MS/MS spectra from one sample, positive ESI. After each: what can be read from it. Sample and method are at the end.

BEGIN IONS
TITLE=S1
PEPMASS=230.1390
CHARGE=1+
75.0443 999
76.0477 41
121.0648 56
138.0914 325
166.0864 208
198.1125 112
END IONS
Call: Ion C11H20NO4+, likely [M+H]+ of C11H19NO4; structure open. Elutes at 2.6 min.
Annotated peaks: 75.0443 C3H7O2+; 121.0648 C8H9O+; 138.0914 C8H12NO+ (loss of C3H8O3); 166.0864 C9H12NO2+ (loss of C2H8O2); 198.1125 C10H16NO3+ (loss of CH4O)

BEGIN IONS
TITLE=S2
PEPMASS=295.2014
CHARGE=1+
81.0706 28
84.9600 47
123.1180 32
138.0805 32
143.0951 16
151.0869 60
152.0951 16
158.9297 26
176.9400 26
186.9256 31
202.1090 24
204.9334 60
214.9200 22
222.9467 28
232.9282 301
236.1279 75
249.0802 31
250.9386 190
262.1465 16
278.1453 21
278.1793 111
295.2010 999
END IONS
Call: Mass differences fit C3H9N to 236.1279. Small ions: 151.0869 C8H11N2O+, 81.0706 C6H9+. No formula scored well. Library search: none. Elutes at 2.7 min.

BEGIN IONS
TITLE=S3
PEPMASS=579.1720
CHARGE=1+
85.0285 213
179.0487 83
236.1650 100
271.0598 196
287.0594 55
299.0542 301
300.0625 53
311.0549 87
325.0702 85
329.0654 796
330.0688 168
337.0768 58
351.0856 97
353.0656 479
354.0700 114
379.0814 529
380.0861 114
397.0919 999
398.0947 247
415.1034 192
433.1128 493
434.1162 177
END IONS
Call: Tentatively CC1OC(OC2C(c3c(O)cc4oc(-c5ccc(O)c(O)c5)cc(=O)c4c3O)OC(C)C(O)C2O)C(O)C(O)C1O or a related isomer (C27H30O14, [M+H]+). Class: Flavonoids. Elutes at 2.7 min.
Candidates for C27H30O14 [M+H]+, with the chance of each: CC1OC(OC2C(c3c(O)cc4oc(-c5ccc(O)c(O)c5)cc(=O)c4c3O)OC(C)C(O)C2O)C(O)C(O)C1O, p=0.11; something else, p=0.89
Annotated peaks: 85.0285 C4H5O2+; 179.0487 C13H7O+; 271.0598 C15H11O5+; 287.0594 C8H15O11+; 299.0542 C16H11O6+; 311.0549 C17H11O6+; 325.0702 C18H13O6+; 329.0654 C17H13O7+; 337.0768 C12H17O11+; 351.0856 C20H15O6+; 353.0656 C19H13O7+; 397.0919 C21H17O8+; 415.1034 C21H19O9+; 433.1128 C21H21O10+

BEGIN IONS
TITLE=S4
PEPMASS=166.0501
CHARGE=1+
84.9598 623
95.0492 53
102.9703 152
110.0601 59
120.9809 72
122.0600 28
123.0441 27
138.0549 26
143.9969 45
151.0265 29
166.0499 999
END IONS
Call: Likely calcium adduct ion: CaC2H12N3O3+. Elutes at 2.7 min.

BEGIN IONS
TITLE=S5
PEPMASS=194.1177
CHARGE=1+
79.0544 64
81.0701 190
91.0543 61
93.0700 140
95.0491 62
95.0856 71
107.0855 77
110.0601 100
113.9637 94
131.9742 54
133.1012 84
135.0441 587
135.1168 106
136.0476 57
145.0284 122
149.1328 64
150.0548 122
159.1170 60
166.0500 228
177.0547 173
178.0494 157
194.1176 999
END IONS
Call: Ion C11H16NO2+, likely [M+H]+ of C11H15NO2; structure open. Elutes at 2.7 min.
Annotated peaks: 79.0544 C6H7+; 81.0701 C6H9+; 91.0543 C7H7+; 93.0700 C7H9+; 95.0491 C6H7O+ (loss of C5H9NO); 95.0856 C7H11+ (loss of C4H5NO2); 107.0855 C8H11+ (loss of C3H5NO2); 110.0601 C6H8NO+ (loss of C5H8O); 135.0441 C8H7O2+ (loss of C3H9N); 135.1168 C10H15+ (loss of CHNO2); 150.0548 C8H8NO2+ (loss of C3H8); 194.1176 C11H16NO2+ precursor

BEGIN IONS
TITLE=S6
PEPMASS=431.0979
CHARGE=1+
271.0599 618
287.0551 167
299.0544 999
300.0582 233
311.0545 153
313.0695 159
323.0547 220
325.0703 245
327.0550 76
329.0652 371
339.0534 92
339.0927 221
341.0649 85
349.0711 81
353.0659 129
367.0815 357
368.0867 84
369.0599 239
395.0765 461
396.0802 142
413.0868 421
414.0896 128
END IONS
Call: Ion C21H19O10+, likely [M+H]+ of C21H18O10; structure open. Class: Flavonoids. Elutes at 2.8 min.
Candidates for C21H18O10 [M+H]+, with the chance of each: Derhamnosylmaysin, CC1OC(c2c(O)cc3oc(-c4ccc(O)c(O)c4)cc(=O)c3c2O)C(O)C(O)C1=O, p=0.12; something else, p=0.88
Annotated peaks: 271.0599 C15H11O5+; 287.0551 C15H11O6+; 299.0544 C16H11O6+; 311.0545 C17H11O6+; 313.0695 C17H13O6+; 323.0547 C18H11O6+; 325.0703 C18H13O6+; 329.0652 C17H13O7+; 341.0649 C18H13O7+ (loss of C3H6O3); 349.0711 C20H13O6+ (loss of CH6O4); 353.0659 C19H13O7+ (loss of C2H6O3); 367.0815 C20H15O7+ (loss of CH2O2 + H2O); 369.0599 C19H13O8+ (loss of C2H6O2); 395.0765 C21H15O8+ (loss of 2 H2O); 413.0868 C21H17O9+ (loss of H2O)

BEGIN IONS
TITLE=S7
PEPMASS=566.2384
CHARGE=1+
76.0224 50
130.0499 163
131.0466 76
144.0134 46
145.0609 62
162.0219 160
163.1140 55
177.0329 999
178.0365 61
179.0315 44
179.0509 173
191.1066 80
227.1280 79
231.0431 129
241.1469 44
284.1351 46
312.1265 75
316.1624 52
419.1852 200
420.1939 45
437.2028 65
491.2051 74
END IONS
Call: Small ions: 145.0609 C5H9N2O3+, 130.0499 C5H8NO3+. No formula scored well. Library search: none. Elutes at 2.8 min.

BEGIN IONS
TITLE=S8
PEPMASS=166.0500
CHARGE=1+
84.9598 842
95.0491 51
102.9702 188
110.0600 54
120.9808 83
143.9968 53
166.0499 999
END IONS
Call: Likely calcium adduct ion: CaC2H12N3O3+. Elutes at 2.8 min.

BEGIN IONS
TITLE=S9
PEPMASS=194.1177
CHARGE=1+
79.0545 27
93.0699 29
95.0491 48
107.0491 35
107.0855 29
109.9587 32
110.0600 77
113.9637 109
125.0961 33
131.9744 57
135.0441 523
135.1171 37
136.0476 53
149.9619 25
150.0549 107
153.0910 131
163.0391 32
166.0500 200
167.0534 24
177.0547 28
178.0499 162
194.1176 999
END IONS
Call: Ion C11H16NO2+, likely [M+H]+ of C11H15NO2; structure open. Elutes at 2.8 min.
Annotated peaks: 79.0545 C6H7+; 93.0699 C7H9+; 95.0491 C6H7O+ (loss of C5H9NO); 107.0491 C7H7O+ (loss of C4H9NO); 107.0855 C8H11+ (loss of C3H5NO2); 110.0600 C6H8NO+ (loss of C5H8O); 125.0961 C8H13O+ (loss of C3H3NO); 135.0441 C8H7O2+ (loss of C3H9N); 135.1171 C10H15+ (loss of CHNO2); 150.0549 C8H8NO2+ (loss of C3H8); 153.0910 C9H13O2+ (loss of C2H3N); 194.1176 C11H16NO2+ precursor

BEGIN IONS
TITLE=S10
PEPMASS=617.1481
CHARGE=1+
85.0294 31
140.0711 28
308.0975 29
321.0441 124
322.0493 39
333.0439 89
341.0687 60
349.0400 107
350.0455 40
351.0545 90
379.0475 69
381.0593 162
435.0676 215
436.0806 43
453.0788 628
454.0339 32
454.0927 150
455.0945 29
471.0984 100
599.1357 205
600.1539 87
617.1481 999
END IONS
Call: Best ion formula, uncertain: C27H30NaO15+. This scan alone may not settle the call. Elutes at 2.9 min.
Annotated peaks: 341.0687 C9H18NaO12+; 379.0475 C11H16NaO13+; 435.0676 C21H16NaO9+; 453.0788 C21H18NaO10+; 599.1357 C27H28NaO14+ (loss of H2O); 617.1481 C27H30NaO15+ precursor

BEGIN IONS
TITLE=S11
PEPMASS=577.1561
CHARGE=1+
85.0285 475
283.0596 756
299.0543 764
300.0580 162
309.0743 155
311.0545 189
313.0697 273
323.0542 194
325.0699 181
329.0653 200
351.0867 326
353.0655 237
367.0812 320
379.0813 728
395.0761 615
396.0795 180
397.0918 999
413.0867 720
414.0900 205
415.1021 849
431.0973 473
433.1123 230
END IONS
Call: Ion C27H29O14+, likely [M+H]+ of C27H28O14; structure open. Class: Flavonoids. Elutes at 3.0 min.
Annotated peaks: 85.0285 C4H5O2+; 283.0596 C16H11O5+; 299.0543 C16H11O6+; 309.0743 C18H13O5+; 311.0545 C17H11O6+; 313.0697 C17H13O6+; 323.0542 C18H11O6+; 325.0699 C18H13O6+; 329.0653 C17H13O7+; 351.0867 C20H15O6+; 353.0655 C19H13O7+; 367.0812 C20H15O7+; 379.0813 C21H15O7+; 395.0761 C21H15O8+; 397.0918 C21H17O8+; 413.0867 C21H17O9+; 415.1021 C21H19O9+; 431.0973 C21H19O10+; 433.1123 C21H21O10+

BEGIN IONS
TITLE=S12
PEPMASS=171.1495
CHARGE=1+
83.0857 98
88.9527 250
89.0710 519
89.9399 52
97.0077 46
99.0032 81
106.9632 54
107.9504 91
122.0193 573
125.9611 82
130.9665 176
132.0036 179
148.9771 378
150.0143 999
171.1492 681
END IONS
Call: Best ion formula, uncertain: C9H19N2O+. The call may need more than this one scan. Much of the strong signal is not assigned to this ion. Elutes at 3.0 min.

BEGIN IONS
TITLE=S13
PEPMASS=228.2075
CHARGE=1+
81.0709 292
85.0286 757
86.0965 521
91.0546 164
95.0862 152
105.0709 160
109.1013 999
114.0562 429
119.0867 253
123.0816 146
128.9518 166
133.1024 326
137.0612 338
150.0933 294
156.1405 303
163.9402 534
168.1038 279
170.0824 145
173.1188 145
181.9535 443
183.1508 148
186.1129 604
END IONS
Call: Best ion formula, uncertain: C12H26N3O+. This scan alone may not settle the call. Elutes at 3.0 min.

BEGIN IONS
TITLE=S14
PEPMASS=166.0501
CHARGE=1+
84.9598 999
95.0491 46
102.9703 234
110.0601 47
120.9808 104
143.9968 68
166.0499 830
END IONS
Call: Likely calcium adduct ion: CaC2H12N3O3+. Elutes at 3.0 min.

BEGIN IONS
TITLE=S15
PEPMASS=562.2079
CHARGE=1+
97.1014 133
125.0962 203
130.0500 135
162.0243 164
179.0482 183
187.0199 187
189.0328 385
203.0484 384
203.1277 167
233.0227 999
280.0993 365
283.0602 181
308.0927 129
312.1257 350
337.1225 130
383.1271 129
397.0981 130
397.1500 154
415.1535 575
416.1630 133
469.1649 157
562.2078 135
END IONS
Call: Small ions: 130.0500 C5H8NO3+, 97.1014 C7H13+. No formula scored well. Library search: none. Elutes at 3.1 min.

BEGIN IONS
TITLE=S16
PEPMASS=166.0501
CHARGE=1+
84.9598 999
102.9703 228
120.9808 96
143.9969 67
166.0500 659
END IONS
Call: Likely calcium adduct ion: CaC2H12N3O3+. Elutes at 3.1 min.

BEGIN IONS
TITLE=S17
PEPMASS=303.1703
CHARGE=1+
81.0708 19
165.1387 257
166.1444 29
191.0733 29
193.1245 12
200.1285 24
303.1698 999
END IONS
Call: Ion C17H23N2O3+, likely [M+H]+ of C17H22N2O3; structure open. This scan alone may not settle the call. Elutes at 3.1 min.
Annotated peaks: 81.0708 C6H9+; 165.1387 C10H17N2+; 191.0733 C14H9N+•; 200.1285 C10H18NO3+; 303.1698 C17H23N2O3+ precursor

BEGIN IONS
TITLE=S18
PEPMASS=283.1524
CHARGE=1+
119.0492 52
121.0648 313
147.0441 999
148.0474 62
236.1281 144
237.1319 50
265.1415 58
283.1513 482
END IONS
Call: Ion C13H24NaO5+, likely [M+Na]+ of C13H24O5; structure open. Elutes at 3.1 min.

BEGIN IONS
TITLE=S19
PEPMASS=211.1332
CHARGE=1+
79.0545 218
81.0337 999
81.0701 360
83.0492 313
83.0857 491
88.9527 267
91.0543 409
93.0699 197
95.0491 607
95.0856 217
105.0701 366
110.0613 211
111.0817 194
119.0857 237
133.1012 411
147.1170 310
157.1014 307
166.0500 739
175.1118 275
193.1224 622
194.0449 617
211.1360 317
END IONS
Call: Tentatively 2-furan-octanoic acid, O=C(O)CCCCCCCc1ccco1 (C12H18O3, [M+H]+). Elutes at 3.1 min.
Candidates for C12H18O3 [M+H]+, with the chance of each: 2-furan-octanoic acid, O=C(O)CCCCCCCc1ccco1, p=0.52; something else, p=0.48
Annotated peaks: 79.0545 C6H7+; 81.0337 C5H5O+; 81.0701 C6H9+; 83.0492 C5H7O+; 83.0857 C6H11+; 91.0543 C7H7+; 93.0699 C7H9+; 95.0491 C6H7O+; 95.0856 C7H11+; 105.0701 C8H9+; 119.0857 C9H11+ (loss of C3H8O3); 147.1170 C11H15+ (loss of CH2O2 + H2O); 157.1014 C12H13+ (loss of 3 H2O); 175.1118 C12H15O+ (loss of 2 H2O); 193.1224 C12H17O2+ (loss of H2O)

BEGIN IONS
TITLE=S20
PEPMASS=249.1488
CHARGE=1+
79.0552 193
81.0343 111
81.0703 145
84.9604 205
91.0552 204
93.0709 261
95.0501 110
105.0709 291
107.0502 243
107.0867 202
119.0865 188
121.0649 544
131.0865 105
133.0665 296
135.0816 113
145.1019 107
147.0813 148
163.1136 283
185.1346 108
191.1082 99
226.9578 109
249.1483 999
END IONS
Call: The ion is C15H21O3+. Elutes at 3.1 min.

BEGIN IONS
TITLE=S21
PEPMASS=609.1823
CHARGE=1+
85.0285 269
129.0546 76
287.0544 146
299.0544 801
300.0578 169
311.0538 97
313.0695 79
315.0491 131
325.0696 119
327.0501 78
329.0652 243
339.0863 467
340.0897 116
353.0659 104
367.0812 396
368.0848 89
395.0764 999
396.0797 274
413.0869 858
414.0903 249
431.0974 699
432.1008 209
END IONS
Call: Ion C28H33O15+, likely [M+H]+ of C28H32O15; structure open. Elutes at 3.2 min.
Annotated peaks: 85.0285 C4H5O2+; 129.0546 C6H9O3+; 287.0544 C15H11O6+; 299.0544 C16H11O6+; 311.0538 C17H11O6+; 313.0695 C17H13O6+; 315.0491 C16H11O7+; 325.0696 C18H13O6+; 327.0501 C17H11O7+; 329.0652 C17H13O7+; 339.0863 C19H15O6+; 353.0659 C19H13O7+; 367.0812 C20H15O7+; 413.0869 C21H17O9+; 431.0974 C21H19O10+

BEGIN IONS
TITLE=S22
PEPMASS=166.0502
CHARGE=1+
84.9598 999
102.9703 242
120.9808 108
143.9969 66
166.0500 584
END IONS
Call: Likely calcium adduct ion: CaC2H12N3O3+. Elutes at 3.2 min.

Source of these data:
Organism: Zea mays with Bacillus subtilis
Acquired on: Q-Exactive
Preparation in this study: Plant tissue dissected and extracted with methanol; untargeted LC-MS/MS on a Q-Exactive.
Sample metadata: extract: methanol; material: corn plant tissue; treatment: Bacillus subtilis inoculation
Dataset: Corn-Bacillus Interaction V
Keywords: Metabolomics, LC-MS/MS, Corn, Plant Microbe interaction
